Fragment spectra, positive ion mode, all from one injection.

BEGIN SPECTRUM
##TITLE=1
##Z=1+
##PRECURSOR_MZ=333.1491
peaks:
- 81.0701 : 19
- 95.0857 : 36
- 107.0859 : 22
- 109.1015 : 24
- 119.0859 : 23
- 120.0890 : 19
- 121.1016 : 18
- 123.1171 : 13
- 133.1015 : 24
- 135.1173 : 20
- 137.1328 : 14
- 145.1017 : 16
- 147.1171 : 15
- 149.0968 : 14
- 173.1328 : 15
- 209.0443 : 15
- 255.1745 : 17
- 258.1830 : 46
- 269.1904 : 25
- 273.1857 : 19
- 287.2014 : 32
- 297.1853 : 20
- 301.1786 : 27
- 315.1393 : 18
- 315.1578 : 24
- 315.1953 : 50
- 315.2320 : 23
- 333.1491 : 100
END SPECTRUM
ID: Precursor loses H2O to 315.1393. Small ions: 149.0968 C10H13O+, 147.1171 C11H15+, 145.1017 C11H13+, 137.1328 C10H17+, 135.1173 C10H15+, 133.1015 C10H13+, 123.1171 C9H15+, 121.1016 C9H13+, 119.0859 C9H11+, 109.1015 C8H13+, 107.0859 C8H11+, 95.0857 C7H11+, 81.0701 C6H9+. Observed at 18.3 min.

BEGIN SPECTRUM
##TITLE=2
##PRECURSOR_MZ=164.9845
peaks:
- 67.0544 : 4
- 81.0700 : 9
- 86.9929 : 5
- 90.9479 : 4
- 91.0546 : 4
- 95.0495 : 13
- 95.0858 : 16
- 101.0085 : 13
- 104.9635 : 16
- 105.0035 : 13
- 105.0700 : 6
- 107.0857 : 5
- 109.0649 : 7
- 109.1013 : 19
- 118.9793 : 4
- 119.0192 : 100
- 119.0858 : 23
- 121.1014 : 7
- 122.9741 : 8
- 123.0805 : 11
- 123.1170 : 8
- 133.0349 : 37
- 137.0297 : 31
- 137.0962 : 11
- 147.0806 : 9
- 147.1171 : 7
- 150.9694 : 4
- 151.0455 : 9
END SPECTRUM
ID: Precursor loses C2H4O2 to 104.9635. Observed at 18.3 min.

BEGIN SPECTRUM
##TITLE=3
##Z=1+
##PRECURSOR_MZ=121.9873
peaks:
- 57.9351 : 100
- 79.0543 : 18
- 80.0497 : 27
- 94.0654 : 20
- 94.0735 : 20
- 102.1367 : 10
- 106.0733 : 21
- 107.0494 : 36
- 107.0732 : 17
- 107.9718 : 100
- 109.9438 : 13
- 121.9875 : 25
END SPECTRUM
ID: Likely inorganic or metal-containing ion. This scan alone may not settle the call. (p = 0.78). Observed at 18.3 min.

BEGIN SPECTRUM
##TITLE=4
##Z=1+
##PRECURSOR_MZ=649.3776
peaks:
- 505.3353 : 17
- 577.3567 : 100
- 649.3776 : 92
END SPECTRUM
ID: Best ion formula, uncertain: C30H58NaO13+. (p = 0.52). Observed at 18.3 min.
Annotated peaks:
505.3353 C24H50NaO9+
577.3567 C27H54NaO11+ (C3H4O2 lost)
649.3776 C30H58NaO13+ precursor

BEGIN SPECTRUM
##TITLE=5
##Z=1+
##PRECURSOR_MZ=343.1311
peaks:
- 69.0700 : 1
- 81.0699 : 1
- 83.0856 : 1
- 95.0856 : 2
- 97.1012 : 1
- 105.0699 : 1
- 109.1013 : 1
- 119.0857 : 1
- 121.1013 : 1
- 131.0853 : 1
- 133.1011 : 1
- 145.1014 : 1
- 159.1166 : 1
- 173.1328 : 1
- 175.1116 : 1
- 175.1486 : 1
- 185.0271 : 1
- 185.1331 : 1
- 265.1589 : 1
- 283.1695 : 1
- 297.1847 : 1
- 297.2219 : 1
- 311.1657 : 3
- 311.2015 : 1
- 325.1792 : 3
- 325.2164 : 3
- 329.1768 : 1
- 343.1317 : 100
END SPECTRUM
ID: Best ion formula, uncertain: C21H20NaO3+. Another ion of the same compound would help confirm this. (p = 0.61). Observed at 18.3 min.
Annotated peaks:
69.0700 C5H9+
81.0699 C6H9+
83.0856 C6H11+
95.0856 C7H11+
97.1012 C7H13+
105.0699 C8H9+
109.1013 C8H13+
119.0857 C9H11+
121.1013 C9H13+
131.0853 C10H11+
133.1011 C10H13+
145.1014 C11H13+
159.1166 C12H15+
173.1328 C13H17+
175.1116 C12H15O+
185.1331 C14H17+
343.1317 C21H20NaO3+ precursor

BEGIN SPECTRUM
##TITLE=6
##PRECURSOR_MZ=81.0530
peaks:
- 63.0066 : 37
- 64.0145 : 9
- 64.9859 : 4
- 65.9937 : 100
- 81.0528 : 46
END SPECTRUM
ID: Best ion formula, uncertain: C5H6N+. The selected precursor is its M+1 isotope peak. Observed at 18.3 min.

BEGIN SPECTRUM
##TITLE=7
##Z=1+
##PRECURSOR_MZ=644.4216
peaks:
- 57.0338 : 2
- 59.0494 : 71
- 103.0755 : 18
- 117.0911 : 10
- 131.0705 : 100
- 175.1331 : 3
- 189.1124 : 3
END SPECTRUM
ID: C30H62NO13+; most likely C30H58O13 as [M+NH4]+. No structure assigned. (p = 0.89). Observed at 18.3 min.
Annotated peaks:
59.0494 C3H7O+
103.0755 C5H11O2+
117.0911 C6H13O2+
131.0705 C6H11O3+

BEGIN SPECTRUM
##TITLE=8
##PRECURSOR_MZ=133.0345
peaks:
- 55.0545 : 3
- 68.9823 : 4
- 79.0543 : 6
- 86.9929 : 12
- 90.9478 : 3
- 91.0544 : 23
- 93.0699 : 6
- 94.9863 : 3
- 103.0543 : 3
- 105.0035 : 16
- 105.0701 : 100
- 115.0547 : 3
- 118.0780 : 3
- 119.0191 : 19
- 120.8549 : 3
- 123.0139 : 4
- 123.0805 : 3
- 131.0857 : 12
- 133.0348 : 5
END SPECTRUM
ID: Probably not a sample metabolite as such: magnesium adduct ion, MgC3H9O4+. This scan alone may not settle the call. (p = 0.81). Observed at 18.3 min.

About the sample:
Instrument: Q Exactive HF
Sample: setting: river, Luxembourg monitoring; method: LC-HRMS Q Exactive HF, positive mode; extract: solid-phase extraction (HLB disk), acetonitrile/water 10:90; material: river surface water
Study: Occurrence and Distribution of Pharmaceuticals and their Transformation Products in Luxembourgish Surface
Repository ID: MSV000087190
